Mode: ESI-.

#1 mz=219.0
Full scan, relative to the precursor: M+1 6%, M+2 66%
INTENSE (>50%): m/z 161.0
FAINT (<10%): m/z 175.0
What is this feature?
Tentative composition C8H5Cl2O3-. Observed at 2543 s. Collision energy 35.

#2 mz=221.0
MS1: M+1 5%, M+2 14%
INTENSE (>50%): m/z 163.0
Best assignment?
Tentative composition C8H5Cl2O3-. What was isolated is the M+2 isotope of that ion. Observed at 2544 s. Collision energy 35.

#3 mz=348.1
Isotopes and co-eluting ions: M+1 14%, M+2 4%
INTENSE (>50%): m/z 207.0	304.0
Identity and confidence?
[M-H]- of C16H19N3O4S; a weak lead is Ampicillin, CC1(C)SC2C(NC(=O)C(N)c3ccccc3)C(=O)N2C1C(=O)O or something close to it. A better scan would help confirm this. (p = 0.56). Observed at 2544 s. Collision energy 35.
Candidates for C16H19N3O4S [M-H]-, with the chance of each: Ampicillin, CC1(C)SC2C(NC(=O)C(N)c3ccccc3)C(=O)N2C1C(=O)O, p=0.56; CC1(C)SC2CN(NC(=O)Cc3ccccc3)C(=O)N2C1C(=O)O, p=0.03; CC1(C(=O)O)CSC2C(NC(=O)C(N)c3ccccc3)C(=O)N2C1, p=0.03; not listed, p=0.38

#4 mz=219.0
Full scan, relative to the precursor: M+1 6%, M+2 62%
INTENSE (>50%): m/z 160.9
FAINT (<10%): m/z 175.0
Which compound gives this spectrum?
Tentative composition C8H5Cl2O3-. A better scan would help confirm this. Observed at 2545 s. Collision energy 35.

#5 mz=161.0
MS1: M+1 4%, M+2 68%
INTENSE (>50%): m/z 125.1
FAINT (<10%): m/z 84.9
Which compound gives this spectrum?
Tentative composition C6H3Cl2O-. May be an in-source fragment. Observed at 2545 s. Collision energy 35.

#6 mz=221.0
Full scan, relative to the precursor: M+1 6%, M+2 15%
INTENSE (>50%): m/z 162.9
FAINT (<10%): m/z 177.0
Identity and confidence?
Tentative composition C8H5Cl2O3-. What was isolated is the M+2 isotope of that ion. Observed at 2545 s. Collision energy 35.

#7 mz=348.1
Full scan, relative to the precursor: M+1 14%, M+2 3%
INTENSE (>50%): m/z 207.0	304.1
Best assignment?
[M-H]- of C16H19N3O4S; a weak lead is Ampicillin, CC1(C)SC2C(NC(=O)C(N)c3ccccc3)C(=O)N2C1C(=O)O or something close to it. A better scan would help confirm this. (p = 0.56). Observed at 2546 s. Collision energy 35.
Candidates for C16H19N3O4S [M-H]-, with the chance of each: Ampicillin, CC1(C)SC2C(NC(=O)C(N)c3ccccc3)C(=O)N2C1C(=O)O, p=0.56; CC1(C)SC2CN(NC(=O)Cc3ccccc3)C(=O)N2C1C(=O)O, p=0.03; CC1(C(=O)O)CSC2C(NC(=O)C(N)c3ccccc3)C(=O)N2C1, p=0.03; not listed, p=0.38

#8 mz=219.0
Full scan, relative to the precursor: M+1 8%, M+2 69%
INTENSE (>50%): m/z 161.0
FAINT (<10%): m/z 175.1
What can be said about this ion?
Tentative composition C8H5Cl2O3-. A better scan would help confirm this. Observed at 2546 s. Collision energy 35.

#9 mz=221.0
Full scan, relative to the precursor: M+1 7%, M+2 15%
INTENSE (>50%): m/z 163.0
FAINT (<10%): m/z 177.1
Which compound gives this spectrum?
Composition C8H5Cl2O3-; not identified further. What was isolated is the M+2 isotope of that ion. Observed at 2547 s. Collision energy 35.

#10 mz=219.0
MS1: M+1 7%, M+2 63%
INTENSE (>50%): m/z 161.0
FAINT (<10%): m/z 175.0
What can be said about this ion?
Tentative composition C8H5Cl2O3-. Observed at 2548 s. Collision energy 35.

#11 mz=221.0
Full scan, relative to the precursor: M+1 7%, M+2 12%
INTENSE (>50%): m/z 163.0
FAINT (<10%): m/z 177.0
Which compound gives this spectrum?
Composition C8H5Cl2O3-; not identified further. What was isolated is the M+2 isotope of that ion. Observed at 2549 s. Collision energy 35.

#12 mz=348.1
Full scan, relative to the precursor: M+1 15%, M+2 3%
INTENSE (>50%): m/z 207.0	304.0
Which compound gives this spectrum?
[M-H]- of C16H19N3O4S; a weak lead is Ampicillin, CC1(C)SC2C(NC(=O)C(N)c3ccccc3)C(=O)N2C1C(=O)O or something close to it. A better scan would help confirm this. (p = 0.56). Observed at 2550 s. Collision energy 35.
Candidates for C16H19N3O4S [M-H]-, with the chance of each: Ampicillin, CC1(C)SC2C(NC(=O)C(N)c3ccccc3)C(=O)N2C1C(=O)O, p=0.56; CC1(C)SC2CN(NC(=O)Cc3ccccc3)C(=O)N2C1C(=O)O, p=0.03; CC1(C(=O)O)CSC2C(NC(=O)C(N)c3ccccc3)C(=O)N2C1, p=0.03; not listed, p=0.38

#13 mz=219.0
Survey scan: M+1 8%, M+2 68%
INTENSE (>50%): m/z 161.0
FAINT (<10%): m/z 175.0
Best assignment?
Composition C8H5Cl2O3-; not identified further. Observed at 2550 s. Collision energy 35.

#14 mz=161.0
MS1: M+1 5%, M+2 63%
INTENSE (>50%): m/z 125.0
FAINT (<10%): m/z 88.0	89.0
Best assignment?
Tentative composition C6H3Cl2O-. A better scan would help confirm this. Observed at 2550 s. Collision energy 35.

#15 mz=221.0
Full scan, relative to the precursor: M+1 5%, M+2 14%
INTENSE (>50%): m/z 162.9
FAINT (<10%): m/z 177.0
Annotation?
Composition C8H5Cl2O3-; not identified further. What was isolated is the M+2 isotope of that ion. Observed at 2551 s. Collision energy 35.

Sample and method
Listed for the study as a whole: Jatropha curcas, blank sample
MS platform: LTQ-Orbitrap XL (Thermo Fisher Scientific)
Run details: isolate: KDRI2022_SE15_JC0001; organism: Jatropha curcas; tissue: fruit; dev stage: stage 1 (female flower-buds)
Project: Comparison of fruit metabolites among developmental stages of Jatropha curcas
